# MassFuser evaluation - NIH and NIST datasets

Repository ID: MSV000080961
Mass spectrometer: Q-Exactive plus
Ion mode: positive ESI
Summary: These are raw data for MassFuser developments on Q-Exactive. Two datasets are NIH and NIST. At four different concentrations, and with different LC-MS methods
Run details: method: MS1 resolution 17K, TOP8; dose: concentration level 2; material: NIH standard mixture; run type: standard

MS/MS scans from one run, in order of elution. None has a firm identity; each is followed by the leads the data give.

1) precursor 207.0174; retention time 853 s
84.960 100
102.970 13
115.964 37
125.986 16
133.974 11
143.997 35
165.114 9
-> Reads as inorganic or metal-containing ion. (p = 0.80)

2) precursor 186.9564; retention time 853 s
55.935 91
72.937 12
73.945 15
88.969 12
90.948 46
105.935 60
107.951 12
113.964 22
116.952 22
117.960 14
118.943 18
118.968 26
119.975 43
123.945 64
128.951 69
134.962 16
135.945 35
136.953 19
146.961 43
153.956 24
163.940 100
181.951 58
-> Reads as inorganic or metal-containing ion. (p = 0.80)

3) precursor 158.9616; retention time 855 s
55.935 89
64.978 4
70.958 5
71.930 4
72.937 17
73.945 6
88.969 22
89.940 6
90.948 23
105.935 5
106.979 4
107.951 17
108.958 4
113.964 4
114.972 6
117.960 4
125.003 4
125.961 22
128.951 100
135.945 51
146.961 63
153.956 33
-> Reads as inorganic or metal-containing ion. (p = 0.80)

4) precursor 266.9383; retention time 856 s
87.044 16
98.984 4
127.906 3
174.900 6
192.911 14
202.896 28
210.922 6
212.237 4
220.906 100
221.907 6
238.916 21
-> Reads as inorganic or metal-containing ion. (p = 0.80)

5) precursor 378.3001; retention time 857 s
67.055 21 C5H7+
69.070 27 C5H9+
79.054 15 C6H7+
81.034 8 C5H5O+
81.070 19 C6H9+
84.081 23 C5H10N+
86.097 63 C5H12N+
89.060 6
91.054 15 C7H7+
93.070 30 C7H9+
95.085 23 C7H11+
105.070 7 C8H9+
107.086 7 C8H11+
109.101 5 C8H13+
112.076 72 C6H10NO+
119.086 8 C9H11+
121.101 16 C9H13+
133.101 14 C10H13+
288.231 9 C19H30NO+ loss of C4H10O2
344.295 100
345.298 9
360.289 39 C23H38NO2+ loss of H2O
-> Composition C23H40NO3+; not identified further. (p = 0.99)

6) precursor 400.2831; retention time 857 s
201.112 4
245.151 4
311.296 16
326.209 16 C19H29NNaO2+ loss of C4H10O
328.224 4
340.184 3
340.225 100 C20H31NNaO2+ loss of C3H8O
341.230 9
382.272 5 C23H37NNaO2+ loss of H2O
400.278 14 C23H39NNaO3+ (precursor)
-> A weak lead: FA 18:3;O2 amide of piperidine, C23H39NO3, [M+Na]+. Another ion of the same compound would help confirm this. (p = 0.54)

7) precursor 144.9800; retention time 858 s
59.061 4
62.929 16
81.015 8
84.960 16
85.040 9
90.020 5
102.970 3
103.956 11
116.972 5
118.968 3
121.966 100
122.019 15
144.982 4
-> Reads as inorganic or metal-containing ion. (p = 0.80)

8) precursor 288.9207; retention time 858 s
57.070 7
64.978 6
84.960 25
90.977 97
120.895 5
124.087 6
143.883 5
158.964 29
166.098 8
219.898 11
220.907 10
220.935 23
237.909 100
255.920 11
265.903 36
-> Reads as inorganic or metal-containing ion. (p = 0.80)
